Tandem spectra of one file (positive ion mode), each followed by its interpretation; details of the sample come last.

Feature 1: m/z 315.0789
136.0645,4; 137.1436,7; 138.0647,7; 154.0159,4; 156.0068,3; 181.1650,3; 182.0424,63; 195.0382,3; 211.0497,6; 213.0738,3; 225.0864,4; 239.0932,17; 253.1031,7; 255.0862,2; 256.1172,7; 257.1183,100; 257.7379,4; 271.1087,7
Best ion formula, uncertain: C10H16N2NaO8+. This scan alone may not settle the call. Some main peaks are unassigned, so the spectrum may be mixed. Elutes at 219 s.

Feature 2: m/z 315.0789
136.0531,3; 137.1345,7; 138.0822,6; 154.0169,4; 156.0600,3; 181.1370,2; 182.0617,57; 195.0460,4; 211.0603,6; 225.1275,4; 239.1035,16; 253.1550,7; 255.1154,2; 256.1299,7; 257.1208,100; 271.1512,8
The ion is C10H16N2NaO8+. This scan alone may not settle the call. Some main peaks are unassigned, so the spectrum may be mixed. Elutes at 229 s.

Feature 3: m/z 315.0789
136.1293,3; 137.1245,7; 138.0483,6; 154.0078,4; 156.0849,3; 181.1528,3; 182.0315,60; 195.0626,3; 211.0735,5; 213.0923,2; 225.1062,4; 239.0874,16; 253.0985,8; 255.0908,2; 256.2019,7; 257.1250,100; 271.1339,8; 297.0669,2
Best ion formula, uncertain: C10H16N2NaO8+. This scan alone may not settle the call. Some main peaks are unassigned, so the spectrum may be mixed. Elutes at 231 s.

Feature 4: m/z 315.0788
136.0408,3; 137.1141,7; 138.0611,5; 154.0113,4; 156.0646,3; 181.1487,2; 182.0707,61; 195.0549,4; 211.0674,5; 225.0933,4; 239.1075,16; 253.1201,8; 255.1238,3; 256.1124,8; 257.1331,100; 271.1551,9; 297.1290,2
Best ion formula, uncertain: C10H16N2NaO8+. This scan alone may not settle the call. Some main peaks are unassigned, so the spectrum may be mixed. Elutes at 218 s.

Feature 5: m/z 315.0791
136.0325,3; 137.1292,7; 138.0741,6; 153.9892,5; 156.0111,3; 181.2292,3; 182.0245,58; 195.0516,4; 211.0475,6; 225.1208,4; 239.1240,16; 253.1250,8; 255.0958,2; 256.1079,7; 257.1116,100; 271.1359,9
Best ion formula, uncertain: C10H16N2NaO8+. This scan alone may not settle the call. Some main peaks are unassigned, so the spectrum may be mixed. Elutes at 236 s.

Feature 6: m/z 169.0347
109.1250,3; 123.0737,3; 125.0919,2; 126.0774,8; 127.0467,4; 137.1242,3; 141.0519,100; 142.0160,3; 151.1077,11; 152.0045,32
Best ion formula, uncertain: C5H5N4O3+. This scan alone may not settle the call. Some main peaks are unassigned, so the spectrum may be mixed. Elutes at 246 s.

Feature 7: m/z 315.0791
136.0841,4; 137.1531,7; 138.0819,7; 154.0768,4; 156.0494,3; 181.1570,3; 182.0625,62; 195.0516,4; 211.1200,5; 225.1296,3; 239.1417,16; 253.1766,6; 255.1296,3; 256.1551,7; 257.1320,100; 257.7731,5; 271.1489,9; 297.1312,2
Best ion formula, uncertain: C10H16N2NaO8+. This scan alone may not settle the call. Some main peaks are unassigned, so the spectrum may be mixed. Elutes at 237 s.

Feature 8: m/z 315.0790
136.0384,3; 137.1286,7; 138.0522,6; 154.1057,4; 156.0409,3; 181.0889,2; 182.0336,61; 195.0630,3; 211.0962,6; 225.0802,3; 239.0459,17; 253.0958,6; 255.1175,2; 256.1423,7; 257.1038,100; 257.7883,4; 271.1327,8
Best ion formula, uncertain: C10H16N2NaO8+. This scan alone may not settle the call. Some main peaks are unassigned, so the spectrum may be mixed. Elutes at 218 s.

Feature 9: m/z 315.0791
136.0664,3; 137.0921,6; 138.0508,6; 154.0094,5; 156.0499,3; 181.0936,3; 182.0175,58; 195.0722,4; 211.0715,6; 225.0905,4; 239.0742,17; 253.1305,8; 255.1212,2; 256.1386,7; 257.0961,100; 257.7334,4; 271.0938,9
The ion is C10H16N2NaO8+. This scan alone may not settle the call. Some main peaks are unassigned, so the spectrum may be mixed. Elutes at 234 s.

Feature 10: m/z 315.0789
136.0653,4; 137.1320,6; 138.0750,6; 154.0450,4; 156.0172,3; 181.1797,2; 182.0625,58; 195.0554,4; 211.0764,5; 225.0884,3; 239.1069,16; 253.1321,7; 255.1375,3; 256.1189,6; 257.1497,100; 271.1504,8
The ion is C10H16N2NaO8+. This scan alone may not settle the call. Some main peaks are unassigned, so the spectrum may be mixed. Elutes at 227 s.

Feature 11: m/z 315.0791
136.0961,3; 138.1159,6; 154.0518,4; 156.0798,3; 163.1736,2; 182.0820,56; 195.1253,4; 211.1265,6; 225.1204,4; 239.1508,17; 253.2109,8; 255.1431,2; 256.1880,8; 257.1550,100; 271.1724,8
Best ion formula, uncertain: C10H16N2NaO8+. This scan alone may not settle the call. Some main peaks are unassigned, so the spectrum may be mixed. Elutes at 235 s.

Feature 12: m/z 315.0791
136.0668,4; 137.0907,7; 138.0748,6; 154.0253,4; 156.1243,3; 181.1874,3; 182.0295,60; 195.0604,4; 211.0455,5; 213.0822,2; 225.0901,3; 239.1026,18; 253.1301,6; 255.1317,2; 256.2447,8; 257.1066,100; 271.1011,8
The ion is C10H16N2NaO8+. This scan alone may not settle the call. Some main peaks are unassigned, so the spectrum may be mixed. Elutes at 233 s.

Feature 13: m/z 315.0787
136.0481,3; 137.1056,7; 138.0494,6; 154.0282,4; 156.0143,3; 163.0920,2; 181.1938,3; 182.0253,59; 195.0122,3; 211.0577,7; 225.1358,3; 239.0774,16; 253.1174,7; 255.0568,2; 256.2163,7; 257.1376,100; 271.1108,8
Best ion formula, uncertain: C10H16N2NaO8+. This scan alone may not settle the call. Some main peaks are unassigned, so the spectrum may be mixed. Elutes at 222 s.

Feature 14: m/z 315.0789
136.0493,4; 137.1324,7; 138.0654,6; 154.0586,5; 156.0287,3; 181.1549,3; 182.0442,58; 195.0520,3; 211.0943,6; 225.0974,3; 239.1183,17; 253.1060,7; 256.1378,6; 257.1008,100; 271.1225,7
The ion is C10H16N2NaO8+. This scan alone may not settle the call. Some main peaks are unassigned, so the spectrum may be mixed. Elutes at 225 s.

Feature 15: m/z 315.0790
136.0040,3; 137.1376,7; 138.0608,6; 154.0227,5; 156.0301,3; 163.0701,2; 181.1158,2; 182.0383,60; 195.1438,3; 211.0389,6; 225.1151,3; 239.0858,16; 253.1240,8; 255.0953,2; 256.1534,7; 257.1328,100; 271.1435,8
Best ion formula, uncertain: C10H16N2NaO8+. This scan alone may not settle the call. Some main peaks are unassigned, so the spectrum may be mixed. Elutes at 230 s.

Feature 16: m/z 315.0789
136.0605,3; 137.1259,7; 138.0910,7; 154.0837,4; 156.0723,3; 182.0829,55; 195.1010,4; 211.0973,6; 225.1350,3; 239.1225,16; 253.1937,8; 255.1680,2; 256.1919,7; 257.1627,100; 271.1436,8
The ion is C10H16N2NaO8+. This scan alone may not settle the call. Some main peaks are unassigned, so the spectrum may be mixed. Elutes at 228 s.

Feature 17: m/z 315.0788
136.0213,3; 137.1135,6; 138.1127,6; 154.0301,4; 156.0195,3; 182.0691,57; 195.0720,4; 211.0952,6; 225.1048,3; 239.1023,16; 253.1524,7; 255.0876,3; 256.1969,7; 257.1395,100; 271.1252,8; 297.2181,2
Best ion formula, uncertain: C10H16N2NaO8+. This scan alone may not settle the call. Some main peaks are unassigned, so the spectrum may be mixed. Elutes at 217 s.

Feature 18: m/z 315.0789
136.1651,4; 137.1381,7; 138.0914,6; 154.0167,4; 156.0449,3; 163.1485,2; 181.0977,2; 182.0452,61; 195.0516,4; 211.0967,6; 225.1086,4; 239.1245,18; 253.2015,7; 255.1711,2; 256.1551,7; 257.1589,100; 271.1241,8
Best ion formula, uncertain: C10H16N2NaO8+. This scan alone may not settle the call. Some main peaks are unassigned, so the spectrum may be mixed. Elutes at 216 s.

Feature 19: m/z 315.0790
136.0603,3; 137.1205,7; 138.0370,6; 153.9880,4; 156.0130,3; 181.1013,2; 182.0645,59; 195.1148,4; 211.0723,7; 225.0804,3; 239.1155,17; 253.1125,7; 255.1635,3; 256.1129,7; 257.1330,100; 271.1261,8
Best ion formula, uncertain: C10H16N2NaO8+. This scan alone may not settle the call. Some main peaks are unassigned, so the spectrum may be mixed. Elutes at 224 s.

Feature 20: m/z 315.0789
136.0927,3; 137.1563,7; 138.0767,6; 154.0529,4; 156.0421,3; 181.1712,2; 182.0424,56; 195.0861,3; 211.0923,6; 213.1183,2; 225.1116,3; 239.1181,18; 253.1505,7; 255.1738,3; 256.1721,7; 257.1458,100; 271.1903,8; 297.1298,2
The ion is C10H16N2NaO8+. This scan alone may not settle the call. Some main peaks are unassigned, so the spectrum may be mixed. Elutes at 223 s.

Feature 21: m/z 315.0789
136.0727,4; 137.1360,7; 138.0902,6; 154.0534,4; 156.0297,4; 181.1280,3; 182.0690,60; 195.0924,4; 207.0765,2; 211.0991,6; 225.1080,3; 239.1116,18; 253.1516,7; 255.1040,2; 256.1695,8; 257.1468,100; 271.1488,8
The ion is C10H16N2NaO8+. This scan alone may not settle the call. Some main peaks are unassigned, so the spectrum may be mixed. Elutes at 226 s.

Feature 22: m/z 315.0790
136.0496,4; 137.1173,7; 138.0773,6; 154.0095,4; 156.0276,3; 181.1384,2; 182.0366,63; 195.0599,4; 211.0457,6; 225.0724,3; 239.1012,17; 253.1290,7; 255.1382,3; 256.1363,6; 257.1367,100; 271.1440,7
The ion is C10H16N2NaO8+. This scan alone may not settle the call. Some main peaks are unassigned, so the spectrum may be mixed. Elutes at 232 s.

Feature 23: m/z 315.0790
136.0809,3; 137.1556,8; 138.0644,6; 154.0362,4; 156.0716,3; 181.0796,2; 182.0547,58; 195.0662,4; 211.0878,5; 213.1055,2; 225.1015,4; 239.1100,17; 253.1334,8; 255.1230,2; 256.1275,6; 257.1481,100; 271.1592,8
Best ion formula, uncertain: C10H16N2NaO8+. This scan alone may not settle the call. Some main peaks are unassigned, so the spectrum may be mixed. Elutes at 220 s.

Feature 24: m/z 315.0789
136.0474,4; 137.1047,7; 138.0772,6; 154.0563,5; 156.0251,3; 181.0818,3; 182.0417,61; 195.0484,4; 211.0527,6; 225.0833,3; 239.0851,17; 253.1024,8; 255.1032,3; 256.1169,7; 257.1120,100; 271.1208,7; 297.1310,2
Best ion formula, uncertain: C10H16N2NaO8+. This scan alone may not settle the call. Some main peaks are unassigned, so the spectrum may be mixed. Elutes at 231 s.

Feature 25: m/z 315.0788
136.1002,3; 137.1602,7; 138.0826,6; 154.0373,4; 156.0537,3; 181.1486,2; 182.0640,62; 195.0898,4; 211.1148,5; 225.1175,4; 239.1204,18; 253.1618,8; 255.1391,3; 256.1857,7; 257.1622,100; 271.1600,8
Best ion formula, uncertain: C10H16N2NaO8+. This scan alone may not settle the call. Some main peaks are unassigned, so the spectrum may be mixed. Elutes at 221 s.

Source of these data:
Sample origin: Homo sapiens
Mass spectrometer: LTQ Orbitrap Velos (Thermo Scientific)
This injection: material: maternal plasma
Title: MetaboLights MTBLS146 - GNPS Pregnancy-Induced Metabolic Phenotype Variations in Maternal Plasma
